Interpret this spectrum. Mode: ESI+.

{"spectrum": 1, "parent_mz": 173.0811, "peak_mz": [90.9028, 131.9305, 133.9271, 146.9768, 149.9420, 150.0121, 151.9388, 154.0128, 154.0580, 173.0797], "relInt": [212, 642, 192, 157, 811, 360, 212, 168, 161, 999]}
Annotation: Not annotated. Eluted at 7.3 min.

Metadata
Species: Mus musculus
Mass spectrometer: maXis 4G
This injection: material: portal vein blood plasma; setting: specific-pathogen-free; dose: 10x dilution; extract: methanol
Dataset: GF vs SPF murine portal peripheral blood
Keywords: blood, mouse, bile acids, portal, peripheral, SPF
